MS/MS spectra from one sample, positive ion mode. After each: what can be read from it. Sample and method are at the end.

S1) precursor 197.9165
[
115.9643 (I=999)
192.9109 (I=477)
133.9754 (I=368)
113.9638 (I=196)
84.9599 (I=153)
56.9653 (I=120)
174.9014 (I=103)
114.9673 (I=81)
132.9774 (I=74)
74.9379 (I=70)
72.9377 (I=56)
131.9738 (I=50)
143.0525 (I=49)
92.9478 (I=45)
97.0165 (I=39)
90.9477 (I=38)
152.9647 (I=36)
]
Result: Likely inorganic or metal-containing ion. Estimated probability 0.80. Retention time: 12.0 min.

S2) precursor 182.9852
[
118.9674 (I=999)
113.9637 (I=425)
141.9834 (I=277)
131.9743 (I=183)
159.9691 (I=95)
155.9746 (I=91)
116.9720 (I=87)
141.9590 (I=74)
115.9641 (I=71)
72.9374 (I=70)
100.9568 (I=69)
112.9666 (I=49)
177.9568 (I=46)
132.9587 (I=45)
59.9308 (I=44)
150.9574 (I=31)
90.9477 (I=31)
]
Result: Likely inorganic or metal-containing ion. Estimated probability 0.80. Retention time: 12.0 min.

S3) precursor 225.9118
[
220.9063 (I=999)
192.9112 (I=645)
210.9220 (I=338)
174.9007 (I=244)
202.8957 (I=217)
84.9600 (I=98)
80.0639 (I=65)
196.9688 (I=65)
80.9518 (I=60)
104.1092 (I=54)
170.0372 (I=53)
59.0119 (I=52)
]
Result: Likely inorganic or metal-containing ion. Estimated probability 0.80. Retention time: 12.0 min.

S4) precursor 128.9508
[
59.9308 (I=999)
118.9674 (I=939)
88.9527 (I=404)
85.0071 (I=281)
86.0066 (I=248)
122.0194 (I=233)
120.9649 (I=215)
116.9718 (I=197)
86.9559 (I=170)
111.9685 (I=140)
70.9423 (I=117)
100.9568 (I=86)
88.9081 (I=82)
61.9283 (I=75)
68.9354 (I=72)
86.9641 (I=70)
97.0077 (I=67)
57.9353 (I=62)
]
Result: Likely inorganic or metal-containing ion. Estimated probability 0.80. Retention time: 12.1 min.

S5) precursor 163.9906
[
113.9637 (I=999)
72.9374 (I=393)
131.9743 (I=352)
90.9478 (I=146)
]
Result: Likely inorganic or metal-containing ion. Estimated probability 0.80. Retention time: 12.0 min.

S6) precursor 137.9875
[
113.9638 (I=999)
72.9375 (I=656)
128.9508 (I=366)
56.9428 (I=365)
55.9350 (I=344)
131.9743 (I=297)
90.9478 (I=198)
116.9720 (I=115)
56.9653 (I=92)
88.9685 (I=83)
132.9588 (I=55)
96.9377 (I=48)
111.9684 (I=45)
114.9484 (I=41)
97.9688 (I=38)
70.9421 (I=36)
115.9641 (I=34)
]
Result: Likely inorganic or metal-containing ion. Estimated probability 0.80. Retention time: 12.1 min.

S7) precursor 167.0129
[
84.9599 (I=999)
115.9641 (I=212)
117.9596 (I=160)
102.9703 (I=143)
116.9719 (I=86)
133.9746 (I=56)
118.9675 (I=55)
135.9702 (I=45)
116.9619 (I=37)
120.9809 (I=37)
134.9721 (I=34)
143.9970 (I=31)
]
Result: Likely inorganic or metal-containing ion. Estimated probability 0.80. Retention time: 12.0 min.

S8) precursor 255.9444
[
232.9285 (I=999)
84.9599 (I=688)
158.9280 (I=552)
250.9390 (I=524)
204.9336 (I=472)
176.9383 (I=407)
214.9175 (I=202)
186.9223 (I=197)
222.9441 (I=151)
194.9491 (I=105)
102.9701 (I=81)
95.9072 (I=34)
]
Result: Likely inorganic or metal-containing ion. Estimated probability 0.80. Retention time: 12.0 min.

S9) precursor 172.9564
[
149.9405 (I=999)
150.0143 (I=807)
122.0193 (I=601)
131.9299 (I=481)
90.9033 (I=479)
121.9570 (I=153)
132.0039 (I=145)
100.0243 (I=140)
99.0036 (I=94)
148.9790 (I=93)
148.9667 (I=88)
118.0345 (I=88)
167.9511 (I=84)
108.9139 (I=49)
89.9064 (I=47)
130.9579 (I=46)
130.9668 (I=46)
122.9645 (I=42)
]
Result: Likely inorganic or metal-containing ion. This scan alone may not settle the call. Estimated probability 0.78. Retention time: 12.0 min.

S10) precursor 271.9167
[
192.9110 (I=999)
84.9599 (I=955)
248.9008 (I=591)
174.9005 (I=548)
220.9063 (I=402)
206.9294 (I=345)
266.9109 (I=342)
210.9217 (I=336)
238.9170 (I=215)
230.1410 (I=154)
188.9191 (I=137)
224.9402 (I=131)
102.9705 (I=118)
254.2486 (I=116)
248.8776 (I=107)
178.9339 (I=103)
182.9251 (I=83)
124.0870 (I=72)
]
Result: Likely inorganic or metal-containing ion. Estimated probability 0.80. Retention time: 12.0 min.

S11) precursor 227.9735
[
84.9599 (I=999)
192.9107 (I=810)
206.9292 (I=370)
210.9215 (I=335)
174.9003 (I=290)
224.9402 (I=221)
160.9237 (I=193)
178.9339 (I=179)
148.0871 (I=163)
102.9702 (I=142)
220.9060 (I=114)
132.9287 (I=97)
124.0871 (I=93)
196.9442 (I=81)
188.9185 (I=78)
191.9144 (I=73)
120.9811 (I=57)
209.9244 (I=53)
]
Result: Likely inorganic or metal-containing ion. Estimated probability 0.65. Retention time: 12.0 min.

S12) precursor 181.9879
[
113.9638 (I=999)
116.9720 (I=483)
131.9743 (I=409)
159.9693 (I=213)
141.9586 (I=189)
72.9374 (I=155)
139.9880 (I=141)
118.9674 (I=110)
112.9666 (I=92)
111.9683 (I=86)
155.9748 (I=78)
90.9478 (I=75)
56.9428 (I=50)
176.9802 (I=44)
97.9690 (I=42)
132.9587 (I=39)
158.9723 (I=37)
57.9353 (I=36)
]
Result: Likely inorganic or metal-containing ion. Estimated probability 0.80. Retention time: 12.1 min.

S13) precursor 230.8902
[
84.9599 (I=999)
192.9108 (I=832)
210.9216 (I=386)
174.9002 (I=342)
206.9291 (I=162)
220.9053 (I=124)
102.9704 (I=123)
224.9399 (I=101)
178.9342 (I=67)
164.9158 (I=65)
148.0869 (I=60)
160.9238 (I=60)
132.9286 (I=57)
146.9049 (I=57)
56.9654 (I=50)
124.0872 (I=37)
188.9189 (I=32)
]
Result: Likely inorganic or metal-containing ion. Estimated probability 0.80. Retention time: 12.1 min.

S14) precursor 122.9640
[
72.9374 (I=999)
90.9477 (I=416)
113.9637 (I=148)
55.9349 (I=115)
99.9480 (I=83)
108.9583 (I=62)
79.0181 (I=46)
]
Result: Likely inorganic or metal-containing ion. Estimated probability 0.80. Retention time: 12.1 min.

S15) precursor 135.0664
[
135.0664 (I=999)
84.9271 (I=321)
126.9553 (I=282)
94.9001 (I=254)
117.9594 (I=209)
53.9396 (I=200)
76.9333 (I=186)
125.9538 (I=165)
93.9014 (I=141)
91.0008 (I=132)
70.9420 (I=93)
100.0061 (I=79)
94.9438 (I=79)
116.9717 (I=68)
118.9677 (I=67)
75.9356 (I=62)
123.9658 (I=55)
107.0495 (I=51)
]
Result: Likely inorganic or metal-containing ion. Estimated probability 0.80. Retention time: 12.0 min.

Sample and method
Mass spectrometer: Q Exactive
Sample metadata: run type: blank; method: C18 RP, positive, Q Exactive
Dataset: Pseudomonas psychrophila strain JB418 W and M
